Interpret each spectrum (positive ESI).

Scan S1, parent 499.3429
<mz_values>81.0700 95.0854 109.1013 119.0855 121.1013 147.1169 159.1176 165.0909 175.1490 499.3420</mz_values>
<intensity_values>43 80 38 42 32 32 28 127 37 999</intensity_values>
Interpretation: Best ion formula, uncertain: C31H47O5+. A better scan would help confirm this. RT = 288 s.
Peak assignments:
  81.0700 C6H9+
  95.0854 C7H11+
  109.1013 C8H13+
  119.0855 C9H11+
  147.1169 C11H15+
  159.1176 C12H15+
  165.0909 C10H13O2+
  175.1490 C13H19+
  499.3420 C31H47O5+ (precursor)

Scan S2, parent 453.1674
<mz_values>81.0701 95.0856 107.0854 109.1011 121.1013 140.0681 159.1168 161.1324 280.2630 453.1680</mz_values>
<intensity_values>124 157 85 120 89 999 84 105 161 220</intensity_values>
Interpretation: Fragments with one fitting formula: 161.1324 C12H17+, 159.1168 C12H15+, 109.1011 C8H13+, 107.0854 C8H11+, 95.0856 C7H11+, 81.0701 C6H9+. RT = 292 s

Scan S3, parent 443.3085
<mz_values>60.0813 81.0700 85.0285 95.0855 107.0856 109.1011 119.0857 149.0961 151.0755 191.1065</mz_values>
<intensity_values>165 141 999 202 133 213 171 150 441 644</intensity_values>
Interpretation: Fragments with one fitting formula: 119.0857 C9H11+, 109.1011 C8H13+, 107.0856 C8H11+, 95.0855 C7H11+, 85.0285 C4H5O2+, 81.0700 C6H9+, 60.0813 C3H10N+. Commonly read as 85.0285 (the acylcarnitine marker), though other structures fit. RT = 290 s

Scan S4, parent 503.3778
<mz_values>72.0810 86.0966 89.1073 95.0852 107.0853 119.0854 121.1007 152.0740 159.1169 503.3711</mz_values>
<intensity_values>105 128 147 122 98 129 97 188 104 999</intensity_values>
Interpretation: Fragments with one fitting formula: 159.1169 C12H15+, 119.0854 C9H11+, 107.0853 C8H11+, 95.0852 C7H11+, 89.1073 C4H13N2+, 86.0966 C5H12N+, 72.0810 C4H10N+. Commonly read as 86.0966 (leucine or isoleucine immonium), though other structures fit. RT = 289 s

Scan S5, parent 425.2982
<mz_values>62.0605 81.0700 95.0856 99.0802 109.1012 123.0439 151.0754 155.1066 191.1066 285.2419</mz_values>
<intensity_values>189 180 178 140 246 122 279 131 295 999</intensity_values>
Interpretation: Fragments with one fitting formula: 109.1012 C8H13+, 95.0856 C7H11+, 81.0700 C6H9+, 62.0605 C2H8NO+. Ranked ion formulas (unconfirmed): C23H41N2O5+ (92% of fragment height). RT = 289 s

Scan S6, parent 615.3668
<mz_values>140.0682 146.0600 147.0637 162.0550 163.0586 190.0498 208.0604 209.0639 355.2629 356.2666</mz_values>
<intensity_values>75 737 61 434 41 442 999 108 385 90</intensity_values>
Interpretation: Best ion formula, uncertain: C34H51N2O8+. Class: Steroids and steroid derivatives. RT = 289 s.
Peak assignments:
  146.0600 C9H8NO+
  162.0550 C9H8NO2+
  190.0498 C10H8NO3+
  208.0604 C10H10NO4+
  355.2629 C24H35O2+

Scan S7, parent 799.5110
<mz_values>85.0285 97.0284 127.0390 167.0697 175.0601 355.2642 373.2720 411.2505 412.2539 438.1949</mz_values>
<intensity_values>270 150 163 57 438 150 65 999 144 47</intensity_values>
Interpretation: Best ion formula, uncertain: C48H72NaO8+. RT = 289 s.
Peak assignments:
  85.0285 C4H5O2+
  97.0284 C5H5O2+
  127.0390 C6H7O3+
  167.0697 C9H11O3+
  175.0601 C7H11O5+
  355.2642 C24H35O2+

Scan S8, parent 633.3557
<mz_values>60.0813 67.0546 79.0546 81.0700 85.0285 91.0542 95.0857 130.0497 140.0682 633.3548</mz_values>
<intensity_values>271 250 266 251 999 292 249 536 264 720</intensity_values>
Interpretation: Fragments with one fitting formula: 130.0497 C5H8NO3+, 95.0857 C7H11+, 91.0542 C7H7+, 85.0285 C4H5O2+, 81.0700 C6H9+, 79.0546 C6H7+, 67.0546 C5H7+, 60.0813 C3H10N+. Commonly read as 91.0542 (benzyl or tropylium), 85.0285 (the acylcarnitine marker), though other structures fit. RT = 289 s

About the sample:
Source: Mus musculus
MS platform: Q Exactive
Preparation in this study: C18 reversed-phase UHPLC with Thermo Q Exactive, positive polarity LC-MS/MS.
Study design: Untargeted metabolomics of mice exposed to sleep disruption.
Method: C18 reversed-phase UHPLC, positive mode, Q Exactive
Treatment: sleep disruption (group not specified)
Strain: C57BL/6N
Data set: ONR MouseStudy
Keywords: Sleep disruption
Repository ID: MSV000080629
